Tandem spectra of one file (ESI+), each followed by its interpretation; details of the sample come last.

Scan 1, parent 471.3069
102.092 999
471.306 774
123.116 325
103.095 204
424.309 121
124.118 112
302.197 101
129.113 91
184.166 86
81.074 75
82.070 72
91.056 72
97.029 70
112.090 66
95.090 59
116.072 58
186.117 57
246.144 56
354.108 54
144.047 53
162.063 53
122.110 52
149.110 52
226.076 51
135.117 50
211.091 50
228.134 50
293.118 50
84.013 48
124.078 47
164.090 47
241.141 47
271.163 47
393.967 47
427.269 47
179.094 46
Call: Ion formula probably C24H43N2O7+. This scan alone may not settle the call. RT 384 s.
Peaks: m/z 471.306 C24H43N2O7+ precursor | m/z 427.269 C23H39O7+ (loss of CH4N2) | m/z 302.197 C15H28NO5+ (loss of C9H15NO2) | m/z 271.163 C13H23N2O4+ | m/z 241.141 C13H21O4+ | m/z 211.091 C6H15N2O6+ | m/z 135.117 C10H15+ | m/z 123.116 C9H15+ | m/z 102.092 C5H12NO+

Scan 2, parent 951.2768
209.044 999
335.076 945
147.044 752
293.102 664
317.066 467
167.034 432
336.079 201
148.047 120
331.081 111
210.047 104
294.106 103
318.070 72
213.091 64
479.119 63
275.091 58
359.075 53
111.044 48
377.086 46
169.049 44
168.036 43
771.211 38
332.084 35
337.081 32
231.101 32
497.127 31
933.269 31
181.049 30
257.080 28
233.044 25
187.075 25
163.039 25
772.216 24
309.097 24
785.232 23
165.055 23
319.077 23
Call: Likely formula C43H50O24 ([M+H]+, ion C43H51O24+). Likely class: Flavonoids. RT 292 s.
Peaks: m/z 479.119 C22H23O12+ | m/z 377.086 C18H17O9+ | m/z 359.075 C18H15O8+ | m/z 335.076 C16H15O8+ | m/z 331.081 C17H15O7+ | m/z 317.066 C16H13O7+ | m/z 293.102 C15H17O6+ | m/z 275.091 C15H15O5+ | m/z 213.091 C14H13O2+ | m/z 209.044 C10H9O5+ | m/z 169.049 C8H9O4+ | m/z 167.034 C8H7O4+ | m/z 147.044 C9H7O2+ | m/z 111.044 C6H7O2+

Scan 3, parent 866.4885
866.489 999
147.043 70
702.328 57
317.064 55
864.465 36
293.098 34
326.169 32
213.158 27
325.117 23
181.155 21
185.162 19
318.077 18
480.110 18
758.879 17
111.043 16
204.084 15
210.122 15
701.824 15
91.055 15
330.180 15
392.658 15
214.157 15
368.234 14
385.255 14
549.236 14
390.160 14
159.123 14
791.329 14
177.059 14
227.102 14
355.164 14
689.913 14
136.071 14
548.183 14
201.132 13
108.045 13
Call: Low-mass fragments fit 159.123 C6H15N4O+, 108.045 C6H6NO+, 91.055 C7H7+. No confident formula. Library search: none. RT 318 s.

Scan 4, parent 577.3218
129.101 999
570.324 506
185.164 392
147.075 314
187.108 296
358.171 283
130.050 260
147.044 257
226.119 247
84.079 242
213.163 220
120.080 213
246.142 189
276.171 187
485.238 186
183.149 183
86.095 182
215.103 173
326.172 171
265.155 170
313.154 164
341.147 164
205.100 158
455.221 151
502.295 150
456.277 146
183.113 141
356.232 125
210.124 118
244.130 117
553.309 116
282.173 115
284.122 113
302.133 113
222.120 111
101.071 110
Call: Low-mass fragments fit 147.075 C5H11N2O3+, 130.050 C5H8NO3+, 120.080 C8H10N+, 101.071 C4H9N2O+, 86.095 C5H12N+. No confident formula. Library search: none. RT 297 s.

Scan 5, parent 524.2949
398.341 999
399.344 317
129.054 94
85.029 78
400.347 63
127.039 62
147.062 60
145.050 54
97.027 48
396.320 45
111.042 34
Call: Low-mass fragments fit 127.039 C6H7O3+, 85.029 C4H5O2+. Candidate ion formulas, none certain: C28H47NO4PS+ (score 0.09, explains 73%). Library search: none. RT 332 s.

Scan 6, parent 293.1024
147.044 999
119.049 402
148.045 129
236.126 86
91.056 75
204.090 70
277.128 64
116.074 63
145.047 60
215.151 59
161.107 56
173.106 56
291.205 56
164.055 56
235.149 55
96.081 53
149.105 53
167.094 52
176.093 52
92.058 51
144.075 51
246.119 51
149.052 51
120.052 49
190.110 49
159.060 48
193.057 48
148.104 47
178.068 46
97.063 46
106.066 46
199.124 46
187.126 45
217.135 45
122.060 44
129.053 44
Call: Likely formula C15H16O6 ([M+H]+, ion C15H17O6+). Likely class: Cinnamic acids and derivatives. RT 298 s.
Peaks: m/z 147.044 C9H7O2+ (loss of C6H10O4) | m/z 119.049 C8H7O+ (loss of C7H10O5)

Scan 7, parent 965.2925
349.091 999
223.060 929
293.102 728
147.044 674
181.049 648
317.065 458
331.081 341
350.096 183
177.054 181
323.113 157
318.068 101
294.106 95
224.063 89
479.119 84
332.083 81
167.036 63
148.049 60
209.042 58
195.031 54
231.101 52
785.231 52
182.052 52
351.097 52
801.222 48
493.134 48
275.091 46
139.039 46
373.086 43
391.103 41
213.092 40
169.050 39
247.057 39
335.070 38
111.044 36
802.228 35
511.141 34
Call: Likely formula C44H52O24 ([M+H]+, ion C44H53O24+). RT 299 s.
Peaks: m/z 493.134 C23H25O12+ | m/z 479.119 C22H23O12+ | m/z 391.103 C19H19O9+ | m/z 349.091 C17H17O8+ | m/z 331.081 C17H15O7+ | m/z 323.113 C16H19O7+ | m/z 317.065 C16H13O7+ | m/z 293.102 C15H17O6+ | m/z 275.091 C15H15O5+ | m/z 231.101 C14H15O3+ | m/z 223.060 C11H11O5+ | m/z 181.049 C9H9O4+ | m/z 177.054 C10H9O3+ | m/z 147.044 C9H7O2+ | m/z 139.039 C7H7O3+

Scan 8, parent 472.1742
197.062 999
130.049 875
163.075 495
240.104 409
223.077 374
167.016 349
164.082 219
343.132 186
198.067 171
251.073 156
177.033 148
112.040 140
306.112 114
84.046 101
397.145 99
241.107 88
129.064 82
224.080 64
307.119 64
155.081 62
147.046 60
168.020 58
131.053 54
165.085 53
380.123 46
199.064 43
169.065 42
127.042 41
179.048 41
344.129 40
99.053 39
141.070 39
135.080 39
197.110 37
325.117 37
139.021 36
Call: Tentatively CC(C)(C)c1cc(O)c(SCC(NC(=O)CCC(N)C(=O)O)C(=O)NCC(=O)O)cc1O or a related isomer (C20H29N3O8S, [M+H]+). Likely class: Carboxylic acids and derivatives. RT 310 s.
Structure candidates for C20H29N3O8S [M+H]+, most likely first: CC(C)(C)c1cc(O)c(SCC(NC(=O)CCC(N)C(=O)O)C(=O)NCC(=O)O)cc1O: 12% | something else: 88%
Peaks: m/z 343.132 C15H23N2O5S+ (loss of C5H7NO3) | m/z 251.073 C13H15O3S+ | m/z 240.104 C12H18NO2S+ | m/z 223.077 C12H15O2S+ | m/z 197.062 C10H13O2S+ | m/z 167.016 C8H7O2S+ | m/z 164.082 C8H10N3O+ | m/z 163.075 C10H11O2+ | m/z 155.081 C7H11N2O2+ | m/z 147.046 C6H11O2S+ | m/z 130.049 C5H8NO3+ | m/z 112.040 C5H6NO2+

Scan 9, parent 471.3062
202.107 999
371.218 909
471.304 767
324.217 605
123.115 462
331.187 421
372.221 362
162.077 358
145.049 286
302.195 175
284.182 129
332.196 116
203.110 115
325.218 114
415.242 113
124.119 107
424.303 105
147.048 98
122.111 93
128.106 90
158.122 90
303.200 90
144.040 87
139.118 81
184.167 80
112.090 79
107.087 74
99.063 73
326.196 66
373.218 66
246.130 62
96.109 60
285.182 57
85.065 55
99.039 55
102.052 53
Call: Ion formula probably C24H43N2O7+. RT 375 s.
Peaks: m/z 471.304 C24H43N2O7+ precursor | m/z 415.242 C20H35N2O7+ (loss of C4H8) | m/z 371.218 C18H31N2O6+ (loss of C6H12O) | m/z 331.187 C15H27N2O6+ (loss of C9H16O) | m/z 326.196 C17H28NO5+ (loss of C7H15NO2) | m/z 324.217 C18H30NO4+ (loss of C6H13NO3) | m/z 302.195 C15H28NO5+ (loss of C9H15NO2) | m/z 202.107 C9H16NO4+ | m/z 162.077 C9H10N2O+• | m/z 145.049 C6H9O4+ | m/z 128.106 C7H14NO+ | m/z 123.115 C9H15+ | m/z 85.065 C5H9O+

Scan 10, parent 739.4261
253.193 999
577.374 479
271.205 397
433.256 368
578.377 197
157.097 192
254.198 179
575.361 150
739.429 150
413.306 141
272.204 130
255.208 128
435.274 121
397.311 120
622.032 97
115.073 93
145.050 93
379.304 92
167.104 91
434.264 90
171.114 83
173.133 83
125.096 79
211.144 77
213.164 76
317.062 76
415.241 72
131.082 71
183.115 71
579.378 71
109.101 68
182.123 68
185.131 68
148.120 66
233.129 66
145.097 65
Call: Tentatively CC(CCC1(O)OC2CC3C4CC=C5CC(OC6OC(CO)C(O)C(O)C6O)CCC5(C)C4CCC3(C)C2C1C)COC1OC(CO)C(O)C(O)C1O or a related isomer (C39H64O14, [M+H-H2O]+). Likely class: Steroids and steroid derivatives. RT 345 s.
Structure candidates, most likely first: CC(CCC1(O)OC2CC3C4CC=C5CC(OC6OC(CO)C(O)C(O)C6O)CCC5(C)C4CCC3(C)C2C1C)COC1OC(CO)C(O)C(O)C1O as [M+H-H2O]+: 12% | Funkioside C, CC1CCC2(OC1)OC1CC3C4CC=C5CC(OC6OC(CO)C(OC7OC(CO)C(O)C(O)C7O)C(O)C6O)CCC5(C)C4CCC3(C)C1C2C as [M+H]+: 12% | Melongoside F, CC1CCC2(OC1)OC1CC3C4CC=C5CC(OC6OC(CO)C(O)C(O)C6OC6OC(CO)C(O)C(O)C6O)CCC5(C)C4CCC3(C)C1C2C as [M+H]+: 7% | CC1CCC2(OC1)OC1CC3C4CC=C5CC(OC6OC(CO)C(O)C(OC7OC(CO)C(O)C(O)C7O)C6O)CCC5(C)C4CCC3(C)C1C2C as [M+H]+: 4% | something else: 65%
Peaks: m/z 739.429 C39H63O13+ precursor | m/z 577.374 C33H53O8+ (loss of C6H10O5) | m/z 575.361 C26H55O13+ (loss of C13H8) | m/z 435.274 C25H39O6+ | m/z 433.256 C25H37O6+ | m/z 413.306 C27H41O3+ | m/z 397.311 C27H41O2+ | m/z 379.304 C20H43O6+ | m/z 271.205 C19H27O+ | m/z 253.193 C19H25+ | m/z 213.164 C16H21+ | m/z 185.131 C14H17+ | m/z 173.133 C13H17+ | m/z 125.096 C8H13O+ | m/z 109.101 C8H13+

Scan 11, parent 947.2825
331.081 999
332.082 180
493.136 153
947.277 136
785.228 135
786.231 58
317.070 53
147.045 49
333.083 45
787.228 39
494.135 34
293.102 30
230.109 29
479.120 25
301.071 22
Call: Tentatively Malvidin-3-(p-coumaroyl)-rutinoside-5-glucoside, COc1cc(-c2[o+]c3cc(O)cc(OC4OC(CO)C(O)C(O)C4O)c3cc2OC2OC(COC3OC(C)C(OC(=O)C=Cc4ccc(O)cc4)C(O)C3O)C(O)C(O)C2O)cc(OC)c1O or a related isomer (C44H51O23, [M]+). Likely class: Flavonoids. RT 329 s.
Structure candidates for C44H51O23 [M]+, most likely first: Malvidin-3-(p-coumaroyl)-rutinoside-5-glucoside, COc1cc(-c2[o+]c3cc(O)cc(OC4OC(CO)C(O)C(O)C4O)c3cc2OC2OC(COC3OC(C)C(OC(=O)C=Cc4ccc(O)cc4)C(O)C3O)C(O)C(O)C2O)cc(OC)c1O: 51% | COc1cc(-c2[o+]c3cc(O)cc(OC4OC(CO)C(O)C(O)C4O)c3cc2OC2OC(COC3OC(C)C(O)C(O)C3O)C(O)C(OC(=O)C=Cc3ccc(O)cc3)C2O)cc(OC)c1O: 4% | something else: 45%
Peaks: m/z 947.277 C44H51O23+ precursor | m/z 785.228 C38H41O18+ (loss of C6H10O5) | m/z 331.081 C17H15O7+ | m/z 317.070 C9H17O12+ | m/z 147.045 C9H7O2+

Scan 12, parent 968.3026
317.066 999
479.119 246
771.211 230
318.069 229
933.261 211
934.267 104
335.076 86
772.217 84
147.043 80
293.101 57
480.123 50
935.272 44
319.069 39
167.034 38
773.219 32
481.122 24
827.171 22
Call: Ion formula probably C43H54NO24+. RT 286 s.
Peaks: m/z 933.261 C43H49O23+ (loss of H2O + NH3) | m/z 771.211 C37H39O18+ (loss of C6H15NO6) | m/z 479.119 C22H23O12+ | m/z 335.076 C16H15O8+ | m/z 317.066 C16H13O7+ | m/z 293.101 C15H17O6+ | m/z 147.043 C9H7O2+

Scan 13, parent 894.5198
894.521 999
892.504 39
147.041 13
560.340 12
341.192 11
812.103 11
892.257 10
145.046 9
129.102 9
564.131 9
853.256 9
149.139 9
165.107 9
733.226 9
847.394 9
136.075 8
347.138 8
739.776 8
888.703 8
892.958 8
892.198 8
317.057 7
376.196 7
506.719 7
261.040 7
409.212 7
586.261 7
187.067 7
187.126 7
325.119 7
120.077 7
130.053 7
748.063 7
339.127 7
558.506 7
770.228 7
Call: Low-mass fragments fit 149.139 C5H17N4O+, 129.102 C6H13N2O+. No confident formula. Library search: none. RT 356 s.

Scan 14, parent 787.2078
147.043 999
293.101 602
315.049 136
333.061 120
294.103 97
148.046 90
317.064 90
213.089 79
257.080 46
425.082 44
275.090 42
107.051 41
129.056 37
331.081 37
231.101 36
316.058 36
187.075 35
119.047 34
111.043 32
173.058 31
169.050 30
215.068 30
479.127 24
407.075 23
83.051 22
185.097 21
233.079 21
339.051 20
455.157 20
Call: Likely formula C37H38O19 ([M+H]+, ion C37H39O19+). RT 313 s.
Peaks: m/z 333.061 C16H13O8+ | m/z 317.064 C16H13O7+ | m/z 315.049 C16H11O7+ | m/z 293.101 C15H17O6+ | m/z 275.090 C15H15O5+ | m/z 257.080 C15H13O4+ | m/z 213.089 C14H13O2+ | m/z 147.043 C9H7O2+

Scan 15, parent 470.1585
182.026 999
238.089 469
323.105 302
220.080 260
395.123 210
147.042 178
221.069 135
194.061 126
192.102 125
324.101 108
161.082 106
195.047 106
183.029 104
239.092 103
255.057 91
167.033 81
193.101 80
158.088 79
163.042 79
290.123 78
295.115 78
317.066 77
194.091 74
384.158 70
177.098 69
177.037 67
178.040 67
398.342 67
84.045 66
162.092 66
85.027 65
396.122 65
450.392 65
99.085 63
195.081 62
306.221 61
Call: Likely formula C20H27N3O8S ([M+H]+, ion C20H28N3O8S+). This scan alone may not settle the call. RT 330 s.
Peaks: m/z 396.122 C17H22N3O6S+ (loss of C3H6O2) | m/z 384.158 C17H26N3O5S+ (loss of C3H2O3) | m/z 324.101 C14H18N3O4S+ (loss of C6H10O4) | m/z 323.105 C15H19N2O4S+ (loss of C5H9NO4) | m/z 290.123 C12H20NO7+ (loss of C8H8N2OS) | m/z 255.057 C14H11N2OS+ | m/z 238.089 C12H16NO2S+ | m/z 221.069 C14H9N2O+ | m/z 220.080 C12H14NOS+ | m/z 195.081 C14H11O+ | m/z 195.047 C10H11O2S+ | m/z 194.091 C9H12N3O2+ | m/z 192.102 C11H14NO2+ | m/z 182.026 C8H8NO2S+ | m/z 177.037 C10H9OS+ | m/z 167.033 C8H7O4+ | m/z 163.042 C6H11O3S+ | m/z 162.092 C10H12NO+ | m/z 161.082 C10H11NO+• | m/z 147.042 C7H5N3O+• | m/z 84.045 C4H6NO+

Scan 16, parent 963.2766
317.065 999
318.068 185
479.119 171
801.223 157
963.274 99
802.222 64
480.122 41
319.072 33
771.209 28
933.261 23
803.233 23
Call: Tentatively COc1cc(C=CC(=O)OC2C(C)OC(OCC3OC(Oc4cc5c(OC6OC(CO)C(O)C(O)C6O)cc(O)cc5[o+]c4-c4cc(O)c(O)c(OC)c4)C(O)C(O)C3O)C(O)C2O)ccc1O or a related isomer (C44H51O24, [M]+). Likely class: Flavonoids. RT 288 s.
Structure candidates for C44H51O24 [M]+, most likely first: COc1cc(C=CC(=O)OC2C(C)OC(OCC3OC(Oc4cc5c(OC6OC(CO)C(O)C(O)C6O)cc(O)cc5[o+]c4-c4cc(O)c(O)c(OC)c4)C(O)C(O)C3O)C(O)C2O)ccc1O: 33% | COc1ccc(C=CC(=O)OC2C(C)OC(OCC3OC(Oc4cc5c(OC6OC(CO)C(O)C(O)C6O)cc(O)cc5[o+]c4-c4cc(O)c(O)c(OC)c4)C(O)C(O)C3O)C(O)C2O)cc1O: 4% | COc1cc(C=CC(=O)OC2C(O)C(C)OC(OC3C(CO)OC(Oc4cc5c(OC6OC(CO)C(O)C(O)C6O)cc(O)cc5[o+]c4-c4cc(O)c(O)c(OC)c4)C(O)C3O)C2O)ccc1O: 4% | something else: 59%
Peaks: m/z 963.274 C44H51O24+ precursor | m/z 801.223 C38H41O19+ (loss of C6H10O5) | m/z 479.119 C22H23O12+ | m/z 317.065 C16H13O7+

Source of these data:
Sample origin: Solanum tuberosum
MS platform: maXis Impact
Flesh color: Purple
Strain: Purple Majesty
Treatment: Fries
Material: potato tuber
Method: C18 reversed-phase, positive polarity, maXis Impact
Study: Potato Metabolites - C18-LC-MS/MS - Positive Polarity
